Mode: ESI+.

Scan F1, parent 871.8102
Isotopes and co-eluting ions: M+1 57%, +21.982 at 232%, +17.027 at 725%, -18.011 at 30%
Dominant	71.0858 [C5H11+],85.1015 [C6H13+]
Minor	69.0702 [C5H9+],81.0703 [C6H9+],83.0857 [C6H11+],91.9526,95.0859 [C7H11+],97.1016 [C7H13+],99.1172 [C7H15+],109.1015 [C8H13+],111.1174 [C8H15+],123.1171 [C9H15+],149.1328 [C11H17+],261.2217
Annotation?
Tentative composition C55H108NaO5+. Retention 1304 s. Energy setting: 27.5.

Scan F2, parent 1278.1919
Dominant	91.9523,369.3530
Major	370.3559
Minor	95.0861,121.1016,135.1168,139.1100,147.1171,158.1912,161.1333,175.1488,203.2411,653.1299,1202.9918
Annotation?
By mass alone: 161.1333 C12H17+, 158.1912 C10H24N+, 147.1171 C11H15+, 121.1016 C9H13+, 95.0861 C7H11+. Retention 1307 s. Energy setting: 27.5.

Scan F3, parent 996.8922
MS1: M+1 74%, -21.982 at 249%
Dominant	81.0702 [C6H9+],91.9507,95.0860 [C7H11+]
Major	69.0702 [C5H9+],109.1018 [C8H13+],121.1013 [C9H13+],169.0833,597.4904 [C39H65O4+],600.2565,657.5468 [C42H73O5+],699.6312 [C46H83O4+],954.7239
Which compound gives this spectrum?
Tentative composition C64H118NO6+. Class: Glycerolipids. Retention 1309 s. Energy setting: 27.5.

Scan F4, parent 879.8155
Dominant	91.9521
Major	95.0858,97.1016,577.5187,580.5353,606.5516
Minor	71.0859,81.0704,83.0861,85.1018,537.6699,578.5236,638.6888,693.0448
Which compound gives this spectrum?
By mass alone: 97.1016 C7H13+, 95.0858 C7H11+, 85.1018 C6H13+, 83.0861 C6H11+, 81.0704 C6H9+, 71.0859 C5H11+. Retention 1310 s. Energy setting: 27.5.

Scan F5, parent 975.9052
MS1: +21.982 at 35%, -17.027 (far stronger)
Dominant	81.0704 [C6H9+],91.9479,91.9544,95.0857 [C7H11+]
Major	71.0857 [C5H11+],83.0857 [C6H11+],109.1016 [C8H13+],123.1173 [C9H15+],603.5205 [C38H69NO4+•],604.5285 [C38H70NO4+],675.6172 [C43H81NO4+•],676.6254 [C43H82NO4+],677.6342,678.6452 [C43H84NO4+]
Identity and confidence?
Tentative composition C61H119N2O6+. This ion alone may not settle the call. Retention 1312 s. Energy setting: 27.5.

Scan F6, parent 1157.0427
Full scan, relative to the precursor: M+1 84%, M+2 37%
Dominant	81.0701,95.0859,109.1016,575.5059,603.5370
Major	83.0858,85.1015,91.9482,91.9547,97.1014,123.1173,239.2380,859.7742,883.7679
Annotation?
By mass alone: 123.1173 C9H15+, 109.1016 C8H13+, 97.1014 C7H13+, 95.0859 C7H11+, 85.1015 C6H13+, 83.0858 C6H11+, 81.0701 C6H9+. Retention 1321 s. Energy setting: 27.5.

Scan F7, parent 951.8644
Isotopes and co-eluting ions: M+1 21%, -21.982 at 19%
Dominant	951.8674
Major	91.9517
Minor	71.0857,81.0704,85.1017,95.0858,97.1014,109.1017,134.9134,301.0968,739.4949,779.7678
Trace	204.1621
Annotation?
By mass alone: 109.1017 C8H13+, 97.1014 C7H13+, 95.0858 C7H11+, 85.1017 C6H13+, 81.0704 C6H9+, 71.0857 C5H11+. Retention 1332 s. Energy setting: 27.5.

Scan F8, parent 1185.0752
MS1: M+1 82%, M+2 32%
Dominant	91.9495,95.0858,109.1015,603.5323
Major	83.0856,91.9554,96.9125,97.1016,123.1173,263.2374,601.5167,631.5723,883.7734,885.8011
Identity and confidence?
By mass alone: 123.1173 C9H15+, 109.1015 C8H13+, 97.1016 C7H13+, 95.0858 C7H11+, 83.0856 C6H11+. Retention 1332 s. Energy setting: 27.5.

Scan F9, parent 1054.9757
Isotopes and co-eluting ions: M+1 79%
Dominant	91.9507,601.5156,757.7050 [C50H93O4+]
Major	81.0703 [C6H9+],83.0856 [C6H11+],95.0857 [C7H11+],109.1017 [C8H13+],123.1169 [C9H15+],384.7191,460.3547 [C29H48O4+•],535.9732,599.5047 [C39H67O4+],661.9178,755.6926 [C50H91O4+]
What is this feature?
Tentative composition C68H128NO6+. Retention 1343 s. Energy setting: 27.5.

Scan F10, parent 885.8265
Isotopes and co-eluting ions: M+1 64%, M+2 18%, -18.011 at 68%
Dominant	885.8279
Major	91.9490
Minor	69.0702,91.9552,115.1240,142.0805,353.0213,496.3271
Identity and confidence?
By mass alone: 115.1240 C6H15N2+, 69.0702 C5H9+. Retention 1344 s. Energy setting: 27.5.

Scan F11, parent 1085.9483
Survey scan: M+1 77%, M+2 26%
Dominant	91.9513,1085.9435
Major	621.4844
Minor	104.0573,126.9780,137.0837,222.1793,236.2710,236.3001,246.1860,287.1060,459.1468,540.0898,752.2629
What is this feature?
Ion formula C70H126NaO6+; adduct and structure open. This ion alone may not settle the call. Much of the strong signal is not assigned to this ion. Retention 1346 s. Energy setting: 27.5.

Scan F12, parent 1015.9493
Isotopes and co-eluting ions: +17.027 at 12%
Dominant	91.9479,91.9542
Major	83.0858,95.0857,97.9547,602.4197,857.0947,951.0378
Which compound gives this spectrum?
Tentative composition C65H124NO6+. The selected precursor is its M+1 isotope peak. Retention 1349 s. Energy setting: 27.5.

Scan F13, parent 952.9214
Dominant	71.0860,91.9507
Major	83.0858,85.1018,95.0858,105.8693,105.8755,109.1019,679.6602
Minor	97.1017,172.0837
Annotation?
Tentative composition C60H120NO6+. Class: Glycerolipids. The selected precursor is its M+2 isotope peak. The spectrum may be mixed. Retention 1349 s. Energy setting: 27.5.

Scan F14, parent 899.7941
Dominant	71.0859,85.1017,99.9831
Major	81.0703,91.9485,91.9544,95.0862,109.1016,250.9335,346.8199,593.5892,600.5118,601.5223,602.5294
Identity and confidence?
By mass alone: 109.1016 C8H13+, 95.0862 C7H11+, 85.1017 C6H13+, 81.0703 C6H9+, 71.0859 C5H11+. The spectrum may be mixed. Retention 1349 s. Energy setting: 27.5.

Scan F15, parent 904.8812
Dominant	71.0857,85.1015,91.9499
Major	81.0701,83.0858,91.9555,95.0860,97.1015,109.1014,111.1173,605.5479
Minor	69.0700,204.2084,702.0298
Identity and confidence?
By mass alone: 111.1173 C8H15+, 109.1014 C8H13+, 97.1015 C7H13+, 95.0860 C7H11+, 85.1015 C6H13+, 83.0858 C6H11+, 81.0701 C6H9+, 71.0857 C5H11+, 69.0700 C5H9+. The spectrum may be mixed. Retention 1349 s. Energy setting: 27.5.

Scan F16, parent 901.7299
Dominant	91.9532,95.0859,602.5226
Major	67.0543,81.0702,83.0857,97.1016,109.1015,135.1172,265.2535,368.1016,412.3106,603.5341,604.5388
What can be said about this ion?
By mass alone: 135.1172 C10H15+, 109.1015 C8H13+, 97.1016 C7H13+, 95.0859 C7H11+, 83.0857 C6H11+, 81.0702 C6H9+, 67.0543 C5H7+. The spectrum may be mixed. Retention 1350 s. Energy setting: 27.5.

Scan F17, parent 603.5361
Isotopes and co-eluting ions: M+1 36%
Dominant	81.0701 [C6H9+],91.9527,603.5381 [C39H71O4+ (precursor)]
Major	67.0546 [C5H7+],69.0702 [C5H9+],77.0472,83.0858 [C6H11+],92.9746,95.0857 [C7H11+],97.1020 [C7H13+],109.1017 [C8H13+],185.7754,510.8227
Minor	57.0704 [C4H9+]
Which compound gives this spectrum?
Tentative composition C39H71O4+. Retention 1352 s. Energy setting: 27.5.

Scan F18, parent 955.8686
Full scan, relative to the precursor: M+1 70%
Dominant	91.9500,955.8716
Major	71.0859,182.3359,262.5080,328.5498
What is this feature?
Tentative composition C60H116NaO6+. This ion alone may not settle the call. Much of the strong signal is not assigned to this ion. Retention 1352 s. Energy setting: 27.5.

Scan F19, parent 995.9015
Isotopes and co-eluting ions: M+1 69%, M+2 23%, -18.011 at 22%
Dominant	995.9009 [C63H120NaO6+ (precursor)]
Major	91.9510
Minor	71.0859 [C5H11+],83.0861 [C6H11+],95.0862 [C7H11+],530.3813,533.0253,577.5247 [C37H69O4+],713.6453,784.7242
Trace	71.9615,76.0151
Best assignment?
Ion formula C63H120NaO6+; adduct and structure open. Class: Glycerolipids. This ion alone may not settle the call. Retention 1354 s. Energy setting: 27.5.

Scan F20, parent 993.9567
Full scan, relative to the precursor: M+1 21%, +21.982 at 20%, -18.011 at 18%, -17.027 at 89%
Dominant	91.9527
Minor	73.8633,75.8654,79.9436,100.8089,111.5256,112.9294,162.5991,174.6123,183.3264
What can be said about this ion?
Tentative composition C62H125N2O6+. This ion alone may not settle the call. Much of the strong signal is not assigned to this ion. Retention 1355 s. Energy setting: 27.5.

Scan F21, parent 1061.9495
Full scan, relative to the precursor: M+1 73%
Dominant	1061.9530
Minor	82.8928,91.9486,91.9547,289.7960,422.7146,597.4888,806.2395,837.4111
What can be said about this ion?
Tentative composition C68H126NaO6+. This ion alone may not settle the call. Retention 1360 s. Energy setting: 27.5.

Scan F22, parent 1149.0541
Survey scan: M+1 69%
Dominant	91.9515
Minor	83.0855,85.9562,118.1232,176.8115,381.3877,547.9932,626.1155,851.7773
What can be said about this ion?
By mass alone: 118.1232 C6H16NO+, 83.0855 C6H11+. Retention 1375 s. Energy setting: 27.5.

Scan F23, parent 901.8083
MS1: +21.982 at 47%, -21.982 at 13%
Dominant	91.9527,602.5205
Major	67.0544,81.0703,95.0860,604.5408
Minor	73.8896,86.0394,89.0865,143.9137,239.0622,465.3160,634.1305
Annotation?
By mass alone: 95.0860 C7H11+, 81.0703 C6H9+, 67.0544 C5H7+. Retention 1377 s. Energy setting: 27.5.

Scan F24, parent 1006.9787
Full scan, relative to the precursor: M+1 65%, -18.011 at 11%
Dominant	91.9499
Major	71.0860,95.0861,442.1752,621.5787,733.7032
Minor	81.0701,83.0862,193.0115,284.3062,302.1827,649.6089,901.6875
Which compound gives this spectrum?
By mass alone: 95.0861 C7H11+, 83.0862 C6H11+, 81.0701 C6H9+, 71.0860 C5H11+. Retention 1382 s. Energy setting: 27.5.

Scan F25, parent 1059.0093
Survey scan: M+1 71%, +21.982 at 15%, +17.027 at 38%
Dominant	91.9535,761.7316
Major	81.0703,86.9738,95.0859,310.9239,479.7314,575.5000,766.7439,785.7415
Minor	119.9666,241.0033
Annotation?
By mass alone: 95.0859 C7H11+, 81.0703 C6H9+. Retention 1387 s. Energy setting: 27.5.

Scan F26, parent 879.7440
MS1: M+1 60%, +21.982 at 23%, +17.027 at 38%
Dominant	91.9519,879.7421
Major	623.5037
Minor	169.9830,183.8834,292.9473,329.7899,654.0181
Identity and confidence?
Ion formula C55H100NaO6+; adduct and structure open. This ion alone may not settle the call. Much of the strong signal is not assigned to this ion. Retention 1459 s. Energy setting: 27.5.

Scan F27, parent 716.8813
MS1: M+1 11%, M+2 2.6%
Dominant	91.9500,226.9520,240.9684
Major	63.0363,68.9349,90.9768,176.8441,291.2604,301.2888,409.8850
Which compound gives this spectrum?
Probably not a sample metabolite as such: salt cluster ion, C11H12O20Na11+. Retention 1494 s. Energy setting: 27.5.

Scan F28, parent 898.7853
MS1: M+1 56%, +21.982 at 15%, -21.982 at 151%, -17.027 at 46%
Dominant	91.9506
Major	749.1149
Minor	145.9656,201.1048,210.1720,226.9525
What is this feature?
Tentative composition C57H104NO6+. Much of the strong signal is not assigned to this ion. Retention 1638 s. Energy setting: 27.5.

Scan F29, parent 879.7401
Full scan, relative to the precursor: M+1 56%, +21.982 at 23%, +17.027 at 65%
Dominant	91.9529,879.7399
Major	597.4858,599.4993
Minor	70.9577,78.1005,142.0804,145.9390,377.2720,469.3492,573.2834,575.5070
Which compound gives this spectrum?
Tentative composition C55H100NaO6+. This ion alone may not settle the call. Retention 1639 s. Energy setting: 27.5.

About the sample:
Organism: Mus musculus
Instrument: Thermo Q Exactive Orbitrap
Medium: control diet
Material: blood plasma
Treatment: vehicle
Run details: diet: ctrl; sample source: Plasma; chromatography: Reversed phase; Thermo Acclaim C30 (150 x 2.1mm,3um)
Data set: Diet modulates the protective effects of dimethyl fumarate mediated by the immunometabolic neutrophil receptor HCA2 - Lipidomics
